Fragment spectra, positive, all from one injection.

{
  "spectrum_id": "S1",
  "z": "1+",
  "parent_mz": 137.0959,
  "msms": [[56.9653, 736], [67.0545, 340, "C5H7+ (C4H6O lost)"], [69.0338, 103, "C4H5O+ (C5H8 lost)"], [72.9373, 87], [79.0545, 98, "C6H7+ (C3H6O lost)"], [81.0701, 512, "C6H9+ (C3H4O lost)"], [91.0541, 494, "C7H7+ (C2H6O lost)"], [93.0701, 79, "C7H9+ (C2H4O lost)"], [94.0650, 84], [95.0491, 264, "C6H7O+ (C3H6 lost)"], [95.0856, 408, "C7H11+ (C2H2O lost)"], [96.0443, 111], [109.0649, 436, "C7H9O+ (C2H4 lost)"], [109.1010, 100, "C8H13+ (CO lost)"], [110.0602, 121], [114.9709, 124], [119.0493, 127], [119.0852, 125, "C9H11+ (H2O lost)"], [120.0441, 92], [137.0961, 999, "C9H13O+ (precursor)"]]
}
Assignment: The ion is C9H13O+. Confidence 1.00. Eluted at 90 s.

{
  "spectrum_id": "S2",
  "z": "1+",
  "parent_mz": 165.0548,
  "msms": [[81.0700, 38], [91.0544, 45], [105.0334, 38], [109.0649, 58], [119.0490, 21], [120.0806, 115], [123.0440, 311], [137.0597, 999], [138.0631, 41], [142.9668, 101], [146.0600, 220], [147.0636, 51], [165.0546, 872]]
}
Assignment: Precursor loses CO to 137.0597, C2H2O to 123.0440. Formula candidates: C9H9O3+ (55% of fragment height). Assuming C9H9O3+: main product ions: 137.0597 C8H9O2+, 123.0440 C7H7O2+, 109.0649 C7H9O+, 91.0544 C7H7+. Eluted at 81 s.

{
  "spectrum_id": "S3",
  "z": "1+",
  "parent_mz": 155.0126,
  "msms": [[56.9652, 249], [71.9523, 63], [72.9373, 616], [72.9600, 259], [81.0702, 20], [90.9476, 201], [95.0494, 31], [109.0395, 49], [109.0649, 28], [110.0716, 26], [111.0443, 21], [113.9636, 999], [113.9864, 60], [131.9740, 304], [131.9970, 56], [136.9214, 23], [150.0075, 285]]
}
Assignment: Likely inorganic or metal-containing ion. Confidence 0.80. Eluted at 88 s.

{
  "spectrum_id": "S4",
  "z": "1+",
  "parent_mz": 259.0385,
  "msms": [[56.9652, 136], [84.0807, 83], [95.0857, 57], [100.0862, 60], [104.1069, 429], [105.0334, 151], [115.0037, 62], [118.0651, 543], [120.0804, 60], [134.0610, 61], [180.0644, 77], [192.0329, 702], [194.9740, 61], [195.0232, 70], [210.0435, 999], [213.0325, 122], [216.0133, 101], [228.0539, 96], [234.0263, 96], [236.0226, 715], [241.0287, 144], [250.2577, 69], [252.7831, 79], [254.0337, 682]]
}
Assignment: Likely metal adduct ion. Confidence 0.66. Eluted at 88 s.

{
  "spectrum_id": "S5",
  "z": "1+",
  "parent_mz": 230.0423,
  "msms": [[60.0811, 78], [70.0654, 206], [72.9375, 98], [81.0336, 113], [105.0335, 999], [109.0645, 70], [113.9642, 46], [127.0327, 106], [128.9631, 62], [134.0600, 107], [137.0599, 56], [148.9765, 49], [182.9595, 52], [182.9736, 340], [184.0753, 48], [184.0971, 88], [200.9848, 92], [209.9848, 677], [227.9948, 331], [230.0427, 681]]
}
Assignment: Ion formula probably C10H9NNaO4+. This ion alone may not settle the call. Eluted at 87 s.

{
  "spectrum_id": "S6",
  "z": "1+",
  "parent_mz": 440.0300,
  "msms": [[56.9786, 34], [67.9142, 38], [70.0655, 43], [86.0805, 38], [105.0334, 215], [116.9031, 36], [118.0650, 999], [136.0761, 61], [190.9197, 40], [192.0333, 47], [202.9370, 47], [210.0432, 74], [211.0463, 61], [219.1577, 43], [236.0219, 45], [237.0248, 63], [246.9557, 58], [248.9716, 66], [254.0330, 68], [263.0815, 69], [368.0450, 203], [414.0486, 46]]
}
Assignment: Small ions: 136.0761 C8H10NO+, 118.0650 C8H8N+. Eluted at 90 s.

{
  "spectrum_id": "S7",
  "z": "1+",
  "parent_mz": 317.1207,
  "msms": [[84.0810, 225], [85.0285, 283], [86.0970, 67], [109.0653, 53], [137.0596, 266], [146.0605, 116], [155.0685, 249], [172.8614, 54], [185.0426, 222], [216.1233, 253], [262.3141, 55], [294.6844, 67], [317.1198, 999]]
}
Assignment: Precursor loses C6H10O5 to 155.0685. Small ions: 109.0653 C7H9O+, 86.0970 C5H12N+, 85.0285 C4H5O2+, 84.0810 C5H10N+. Eluted at 83 s.

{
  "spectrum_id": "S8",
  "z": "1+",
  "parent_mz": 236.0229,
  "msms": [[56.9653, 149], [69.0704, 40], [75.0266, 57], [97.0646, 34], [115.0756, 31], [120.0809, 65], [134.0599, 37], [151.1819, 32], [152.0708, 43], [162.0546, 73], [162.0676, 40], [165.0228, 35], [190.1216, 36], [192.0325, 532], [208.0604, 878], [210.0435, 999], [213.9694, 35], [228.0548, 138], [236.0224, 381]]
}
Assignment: Probably not a sample metabolite as such: calcium adduct ion, CaC9H10NO4+. Confidence 0.58. Eluted at 86 s.

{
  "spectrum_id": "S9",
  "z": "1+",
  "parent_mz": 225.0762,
  "msms": [[76.0396, 27], [80.9770, 31], [84.0813, 61], [86.0966, 33], [93.0702, 32], [105.0700, 38], [107.0496, 144, "C7H7O+ (C4H6O4 lost)"], [113.9641, 33], [121.0647, 273, "C8H9O+ (C3H4O4 lost)"], [121.1014, 30], [134.0960, 228], [135.0807, 119, "C9H11O+ (C2H2O4 lost)"], [137.0597, 286, "C8H9O2+ (C3H4O3 lost)"], [146.0602, 76], [149.0964, 65], [151.1235, 52], [161.1081, 181], [179.0703, 999, "C10H11O3+ (CH2O2 lost)"], [180.0741, 50], [197.1295, 34], [206.0271, 439], [206.0822, 50], [207.0307, 117], [209.0152, 42]]
}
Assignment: Ion formula probably C11H13O5+. Confidence 0.86. Eluted at 82 s.

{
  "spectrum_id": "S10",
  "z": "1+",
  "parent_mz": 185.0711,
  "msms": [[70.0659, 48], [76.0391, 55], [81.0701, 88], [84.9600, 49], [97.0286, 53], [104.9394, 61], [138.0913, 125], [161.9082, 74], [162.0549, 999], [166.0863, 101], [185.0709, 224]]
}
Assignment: Ion formula probably C11H9N2O+. This ion alone may not settle the call. Much of the strong signal is not assigned to this ion. Eluted at 84 s.

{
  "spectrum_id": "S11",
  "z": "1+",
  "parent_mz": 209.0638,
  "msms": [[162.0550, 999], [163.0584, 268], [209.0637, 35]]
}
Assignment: C10H10NO4+; most likely C10H9NO4 as [M+H]+. No structure assigned. The selected precursor is its M+1 isotope peak. Confidence 0.85. Eluted at 86 s.

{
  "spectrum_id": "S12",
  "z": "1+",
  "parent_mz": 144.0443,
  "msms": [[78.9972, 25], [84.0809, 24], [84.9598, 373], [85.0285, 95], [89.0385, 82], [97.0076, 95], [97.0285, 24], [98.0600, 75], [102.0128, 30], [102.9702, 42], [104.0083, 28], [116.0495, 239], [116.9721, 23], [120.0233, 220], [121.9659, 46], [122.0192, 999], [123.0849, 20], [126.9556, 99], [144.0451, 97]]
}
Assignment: The ion is C9H6NO+. Much of the strong signal is not assigned to this ion. Eluted at 87 s.

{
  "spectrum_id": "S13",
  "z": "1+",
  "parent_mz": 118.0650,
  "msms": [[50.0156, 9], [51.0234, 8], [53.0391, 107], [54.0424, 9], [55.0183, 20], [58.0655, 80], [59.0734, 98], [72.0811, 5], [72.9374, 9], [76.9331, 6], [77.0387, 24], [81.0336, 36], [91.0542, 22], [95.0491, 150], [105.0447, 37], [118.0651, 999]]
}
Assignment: The ion is C8H8N+. Eluted at 89 s.

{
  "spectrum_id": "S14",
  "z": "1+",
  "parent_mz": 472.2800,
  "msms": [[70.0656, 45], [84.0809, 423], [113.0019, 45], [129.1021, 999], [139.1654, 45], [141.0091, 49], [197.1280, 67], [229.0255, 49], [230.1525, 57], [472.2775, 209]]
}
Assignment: Small ions: 129.1021 C6H13N2O+, 84.0809 C5H10N+. Eluted at 91 s.

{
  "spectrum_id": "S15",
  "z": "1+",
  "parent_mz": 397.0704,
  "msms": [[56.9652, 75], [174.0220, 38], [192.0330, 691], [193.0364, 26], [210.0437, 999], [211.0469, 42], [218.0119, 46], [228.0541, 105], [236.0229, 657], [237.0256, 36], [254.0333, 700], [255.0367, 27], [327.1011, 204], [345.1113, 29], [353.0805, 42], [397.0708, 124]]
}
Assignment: Formula candidates: C16H17N2O8S+ (80% of fragment height). Top candidate: [M+H]+ of C16H16N2O8S. Assuming C16H17N2O8S+: fragment formulas: 353.0805 C15H17N2O6S+, 254.0333 C7H12NO7S+, 236.0229 C7H10NO6S+, 218.0119 C7H8NO5S+, 210.0437 C6H12NO5S+, 192.0330 C6H10NO4S+. Eluted at 89 s.

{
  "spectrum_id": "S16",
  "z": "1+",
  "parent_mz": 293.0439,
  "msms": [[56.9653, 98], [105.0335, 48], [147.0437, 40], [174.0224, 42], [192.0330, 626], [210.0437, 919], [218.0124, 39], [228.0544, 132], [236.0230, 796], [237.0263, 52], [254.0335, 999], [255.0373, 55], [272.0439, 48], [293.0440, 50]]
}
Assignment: Probably not a sample metabolite as such: calcium adduct ion, CaC11H13N2O5+. Confidence 0.75. Eluted at 89 s.

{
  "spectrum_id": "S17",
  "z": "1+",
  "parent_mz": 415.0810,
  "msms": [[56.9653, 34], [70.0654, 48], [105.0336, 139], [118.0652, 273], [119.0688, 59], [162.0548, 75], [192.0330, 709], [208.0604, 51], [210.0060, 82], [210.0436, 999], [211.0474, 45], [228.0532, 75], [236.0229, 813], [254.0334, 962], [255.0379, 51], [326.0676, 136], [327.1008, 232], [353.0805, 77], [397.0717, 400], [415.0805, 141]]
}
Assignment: Precursor loses H2O to 397.0717. Formula candidates: C16H19N2O9S+ (95% of fragment height). Top candidate: [M+H]+ of C16H18N2O9S. Assuming C16H19N2O9S+: fragments: 397.0717 C16H17N2O8S+, 353.0805 C15H17N2O6S+, 327.1008 C14H19N2O5S+, 254.0334 C7H12NO7S+, 236.0229 C7H10NO6S+, 228.0532 C6H14NO6S+, 210.0436 C6H12NO5S+, 208.0604 C10H10NO4+, 192.0330 C6H10NO4S+, 162.0548 C9H8NO2+, 118.0652 C8H8N+, 105.0336 C7H5O+, 70.0654 C4H8N+. Eluted at 90 s.

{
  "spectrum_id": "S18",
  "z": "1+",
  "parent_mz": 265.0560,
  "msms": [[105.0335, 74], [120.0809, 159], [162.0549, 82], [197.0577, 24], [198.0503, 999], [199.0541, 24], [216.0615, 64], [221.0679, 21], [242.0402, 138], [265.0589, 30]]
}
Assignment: Formula candidates: C13H14ClN2S+ (51% of fragment height). Eluted at 92 s.

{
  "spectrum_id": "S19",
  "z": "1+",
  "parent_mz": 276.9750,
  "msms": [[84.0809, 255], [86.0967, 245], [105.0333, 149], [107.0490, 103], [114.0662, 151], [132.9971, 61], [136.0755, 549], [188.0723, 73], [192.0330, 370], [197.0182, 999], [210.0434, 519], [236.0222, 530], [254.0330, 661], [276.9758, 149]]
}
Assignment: Precursor loses SO3 to 197.0182. Eluted at 88 s.

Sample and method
Source: Mus musculus
MS platform: Q Exactive
Method: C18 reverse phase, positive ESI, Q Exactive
Sex: female
Extract: methanol-water (1:1)
Material: kidney
Dataset: ABX 3D Mouse Plates 17-21
